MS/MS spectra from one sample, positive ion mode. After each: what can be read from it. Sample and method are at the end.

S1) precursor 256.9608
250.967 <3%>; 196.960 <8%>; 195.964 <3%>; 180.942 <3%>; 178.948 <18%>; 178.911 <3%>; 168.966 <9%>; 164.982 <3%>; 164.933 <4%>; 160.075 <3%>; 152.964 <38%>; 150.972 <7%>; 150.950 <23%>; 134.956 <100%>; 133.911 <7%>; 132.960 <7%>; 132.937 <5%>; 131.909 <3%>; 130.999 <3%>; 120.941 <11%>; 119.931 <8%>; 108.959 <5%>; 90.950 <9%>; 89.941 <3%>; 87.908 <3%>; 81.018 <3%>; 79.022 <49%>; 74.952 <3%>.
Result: Likely inorganic or metal-containing ion. tR 1.3 min.

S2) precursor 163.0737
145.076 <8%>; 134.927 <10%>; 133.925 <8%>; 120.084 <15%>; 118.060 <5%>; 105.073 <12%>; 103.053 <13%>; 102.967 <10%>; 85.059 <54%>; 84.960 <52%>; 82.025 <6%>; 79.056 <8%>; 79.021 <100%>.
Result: Neutral losses: C2H4O2 to 103.053. No confident formula. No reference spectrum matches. tR 1.2 min.

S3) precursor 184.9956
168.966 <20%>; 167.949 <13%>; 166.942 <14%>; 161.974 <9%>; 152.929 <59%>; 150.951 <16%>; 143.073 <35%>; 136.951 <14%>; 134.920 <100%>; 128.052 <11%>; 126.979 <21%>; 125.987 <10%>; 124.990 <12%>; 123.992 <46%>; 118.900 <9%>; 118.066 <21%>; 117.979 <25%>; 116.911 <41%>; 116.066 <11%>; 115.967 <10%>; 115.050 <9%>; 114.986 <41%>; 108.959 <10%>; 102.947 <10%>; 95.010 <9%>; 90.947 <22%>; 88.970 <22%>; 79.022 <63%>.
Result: Likely inorganic or metal-containing ion. tR 1.5 min.

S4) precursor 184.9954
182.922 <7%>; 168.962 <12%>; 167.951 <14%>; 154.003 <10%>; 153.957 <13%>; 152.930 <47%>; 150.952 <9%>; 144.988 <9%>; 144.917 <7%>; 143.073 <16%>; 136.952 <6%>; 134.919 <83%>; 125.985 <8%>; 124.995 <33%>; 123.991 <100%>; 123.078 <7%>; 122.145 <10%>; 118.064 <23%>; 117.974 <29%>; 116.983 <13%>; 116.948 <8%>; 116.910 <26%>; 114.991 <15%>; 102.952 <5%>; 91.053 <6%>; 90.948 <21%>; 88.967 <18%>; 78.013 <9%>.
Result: Likely inorganic or metal-containing ion. tR 1.4 min.

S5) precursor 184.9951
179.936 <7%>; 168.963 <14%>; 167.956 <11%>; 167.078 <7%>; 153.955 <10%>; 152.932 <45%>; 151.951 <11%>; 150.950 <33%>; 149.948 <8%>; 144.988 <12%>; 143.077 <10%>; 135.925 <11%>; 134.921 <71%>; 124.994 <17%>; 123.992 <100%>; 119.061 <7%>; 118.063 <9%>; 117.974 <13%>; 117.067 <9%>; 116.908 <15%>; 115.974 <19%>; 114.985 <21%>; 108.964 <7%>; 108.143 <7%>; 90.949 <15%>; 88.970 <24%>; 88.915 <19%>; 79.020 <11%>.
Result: Likely inorganic or metal-containing ion. tR 1.4 min.

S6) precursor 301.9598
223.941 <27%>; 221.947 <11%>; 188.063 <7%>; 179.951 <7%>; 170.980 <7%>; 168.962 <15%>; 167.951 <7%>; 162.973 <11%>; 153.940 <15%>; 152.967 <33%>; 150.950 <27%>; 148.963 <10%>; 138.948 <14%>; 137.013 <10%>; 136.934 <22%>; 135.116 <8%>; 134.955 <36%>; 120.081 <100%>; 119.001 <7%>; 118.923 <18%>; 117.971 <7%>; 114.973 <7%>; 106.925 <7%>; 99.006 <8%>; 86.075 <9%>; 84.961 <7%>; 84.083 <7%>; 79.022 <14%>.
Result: Likely inorganic or metal-containing ion. tR 1.3 min.

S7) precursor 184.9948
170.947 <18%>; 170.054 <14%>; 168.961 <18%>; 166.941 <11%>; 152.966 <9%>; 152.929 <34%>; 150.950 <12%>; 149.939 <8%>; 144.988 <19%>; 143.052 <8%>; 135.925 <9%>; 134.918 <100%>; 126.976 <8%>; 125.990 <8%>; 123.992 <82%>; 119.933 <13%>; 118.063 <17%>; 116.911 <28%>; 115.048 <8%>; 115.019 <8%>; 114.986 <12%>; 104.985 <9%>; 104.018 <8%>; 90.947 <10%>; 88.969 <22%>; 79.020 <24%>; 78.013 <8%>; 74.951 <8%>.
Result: Likely inorganic or metal-containing ion. tR 1.3 min.

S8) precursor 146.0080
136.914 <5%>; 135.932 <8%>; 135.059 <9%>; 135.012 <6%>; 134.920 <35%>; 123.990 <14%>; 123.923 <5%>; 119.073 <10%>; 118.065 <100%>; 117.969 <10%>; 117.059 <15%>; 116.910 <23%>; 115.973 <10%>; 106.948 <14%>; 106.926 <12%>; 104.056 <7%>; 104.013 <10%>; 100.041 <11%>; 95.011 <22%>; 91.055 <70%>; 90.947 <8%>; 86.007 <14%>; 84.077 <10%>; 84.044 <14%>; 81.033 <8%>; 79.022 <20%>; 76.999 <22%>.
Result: No confident formula. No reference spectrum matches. tR 1.5 min.

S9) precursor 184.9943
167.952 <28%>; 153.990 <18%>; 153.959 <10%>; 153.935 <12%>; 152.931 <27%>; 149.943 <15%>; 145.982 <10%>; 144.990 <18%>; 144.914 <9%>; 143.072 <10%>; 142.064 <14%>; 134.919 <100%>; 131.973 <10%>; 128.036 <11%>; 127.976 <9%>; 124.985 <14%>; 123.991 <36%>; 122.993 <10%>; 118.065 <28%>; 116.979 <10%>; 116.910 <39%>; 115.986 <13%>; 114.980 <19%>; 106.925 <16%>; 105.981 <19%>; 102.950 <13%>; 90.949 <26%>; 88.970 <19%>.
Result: Likely inorganic or metal-containing ion. tR 1.5 min.

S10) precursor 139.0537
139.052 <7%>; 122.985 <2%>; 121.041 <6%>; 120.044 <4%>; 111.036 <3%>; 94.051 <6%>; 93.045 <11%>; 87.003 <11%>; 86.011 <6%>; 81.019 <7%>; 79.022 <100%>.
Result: Formula candidates: C3H11N2O2S+ (score 0.32, explains 32%). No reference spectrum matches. tR 1.4 min.

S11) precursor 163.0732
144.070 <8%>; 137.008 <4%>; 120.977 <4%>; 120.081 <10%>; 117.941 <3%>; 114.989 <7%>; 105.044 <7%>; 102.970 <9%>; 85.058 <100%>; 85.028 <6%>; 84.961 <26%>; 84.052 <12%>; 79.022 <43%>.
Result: Small ions: 85.028 C4H5O2+. No confident formula. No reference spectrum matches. tR 1.2 min.

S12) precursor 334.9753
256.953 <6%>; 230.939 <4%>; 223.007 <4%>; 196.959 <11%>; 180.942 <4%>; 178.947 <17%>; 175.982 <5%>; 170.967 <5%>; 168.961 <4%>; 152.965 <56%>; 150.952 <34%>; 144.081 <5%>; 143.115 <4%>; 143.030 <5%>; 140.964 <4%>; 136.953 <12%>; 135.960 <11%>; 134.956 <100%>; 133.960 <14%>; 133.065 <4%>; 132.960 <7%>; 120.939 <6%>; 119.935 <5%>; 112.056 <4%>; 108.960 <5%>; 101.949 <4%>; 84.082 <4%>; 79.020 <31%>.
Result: Likely inorganic or metal-containing ion. tR 1.3 min.

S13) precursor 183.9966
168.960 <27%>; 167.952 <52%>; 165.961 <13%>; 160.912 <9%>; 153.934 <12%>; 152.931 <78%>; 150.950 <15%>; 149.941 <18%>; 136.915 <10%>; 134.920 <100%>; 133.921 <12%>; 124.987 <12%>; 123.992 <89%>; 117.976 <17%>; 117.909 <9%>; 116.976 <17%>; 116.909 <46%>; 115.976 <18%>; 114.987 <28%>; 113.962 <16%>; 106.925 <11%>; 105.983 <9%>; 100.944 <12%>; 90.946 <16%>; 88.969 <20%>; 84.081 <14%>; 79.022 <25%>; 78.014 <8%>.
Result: Likely inorganic or metal-containing ion. tR 1.3 min.

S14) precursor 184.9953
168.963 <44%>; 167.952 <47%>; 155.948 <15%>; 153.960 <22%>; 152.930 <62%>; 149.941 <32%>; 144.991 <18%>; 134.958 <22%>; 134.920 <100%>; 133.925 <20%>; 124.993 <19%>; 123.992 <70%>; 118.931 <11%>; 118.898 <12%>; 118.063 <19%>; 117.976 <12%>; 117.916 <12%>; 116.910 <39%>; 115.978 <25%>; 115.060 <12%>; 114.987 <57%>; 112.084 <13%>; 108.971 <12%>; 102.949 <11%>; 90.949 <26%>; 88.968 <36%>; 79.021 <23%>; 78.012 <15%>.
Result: Likely inorganic or metal-containing ion. tR 1.4 min.

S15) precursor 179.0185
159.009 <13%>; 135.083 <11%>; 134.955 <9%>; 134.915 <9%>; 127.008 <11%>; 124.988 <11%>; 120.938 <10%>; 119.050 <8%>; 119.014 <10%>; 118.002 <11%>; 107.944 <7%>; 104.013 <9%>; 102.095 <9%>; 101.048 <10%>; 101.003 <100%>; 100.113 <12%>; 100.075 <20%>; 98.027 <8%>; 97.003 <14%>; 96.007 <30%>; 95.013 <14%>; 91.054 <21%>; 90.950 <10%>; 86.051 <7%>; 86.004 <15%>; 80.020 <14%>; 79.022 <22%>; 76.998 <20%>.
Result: Small ions: 95.013 C5H3O2+. No confident formula. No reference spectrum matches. tR 1.5 min.

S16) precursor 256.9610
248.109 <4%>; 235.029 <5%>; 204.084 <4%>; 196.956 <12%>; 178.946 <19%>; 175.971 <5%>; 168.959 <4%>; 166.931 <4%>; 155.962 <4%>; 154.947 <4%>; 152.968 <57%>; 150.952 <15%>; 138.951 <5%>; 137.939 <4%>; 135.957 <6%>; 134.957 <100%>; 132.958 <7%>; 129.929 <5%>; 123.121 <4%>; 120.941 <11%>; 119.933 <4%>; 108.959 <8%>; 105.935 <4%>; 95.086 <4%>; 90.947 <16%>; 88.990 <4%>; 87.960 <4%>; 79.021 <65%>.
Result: Likely inorganic or metal-containing ion. tR 1.2 min.

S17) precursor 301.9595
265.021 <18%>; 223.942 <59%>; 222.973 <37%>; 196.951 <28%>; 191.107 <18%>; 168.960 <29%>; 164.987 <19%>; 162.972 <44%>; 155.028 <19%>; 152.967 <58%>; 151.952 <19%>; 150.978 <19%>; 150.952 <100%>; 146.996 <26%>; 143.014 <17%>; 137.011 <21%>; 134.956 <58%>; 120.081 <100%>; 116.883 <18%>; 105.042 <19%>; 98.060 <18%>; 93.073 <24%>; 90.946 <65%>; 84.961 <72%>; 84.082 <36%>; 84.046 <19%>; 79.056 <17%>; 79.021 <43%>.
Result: Small ions: 98.060 C5H8NO+. No confident formula. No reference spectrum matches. tR 1.3 min.

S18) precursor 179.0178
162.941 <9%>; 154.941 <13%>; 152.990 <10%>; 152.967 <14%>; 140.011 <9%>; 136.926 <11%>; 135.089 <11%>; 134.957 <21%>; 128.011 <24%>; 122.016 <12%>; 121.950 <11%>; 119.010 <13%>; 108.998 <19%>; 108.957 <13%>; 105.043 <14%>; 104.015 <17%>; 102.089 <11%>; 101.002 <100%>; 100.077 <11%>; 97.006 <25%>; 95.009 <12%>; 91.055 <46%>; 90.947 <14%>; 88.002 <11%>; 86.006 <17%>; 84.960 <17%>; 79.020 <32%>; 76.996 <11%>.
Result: Ion formula probably C4H12NaO2S2+. This spectrum alone may not be enough to confirm it. Much of the strong signal is not assigned to this ion. tR 1.5 min.

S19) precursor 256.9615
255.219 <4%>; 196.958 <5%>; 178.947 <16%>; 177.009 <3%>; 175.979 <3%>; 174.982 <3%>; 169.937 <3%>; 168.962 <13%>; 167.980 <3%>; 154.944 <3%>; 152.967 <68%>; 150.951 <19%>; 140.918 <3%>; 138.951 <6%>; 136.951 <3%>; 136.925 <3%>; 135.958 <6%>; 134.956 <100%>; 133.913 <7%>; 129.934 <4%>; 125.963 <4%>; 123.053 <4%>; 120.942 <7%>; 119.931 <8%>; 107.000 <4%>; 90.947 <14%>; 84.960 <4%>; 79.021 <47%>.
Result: Likely inorganic or metal-containing ion. tR 1.2 min.

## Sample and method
MS platform: maXis
Method: aqueous extract
Run type: pooled QC
Project: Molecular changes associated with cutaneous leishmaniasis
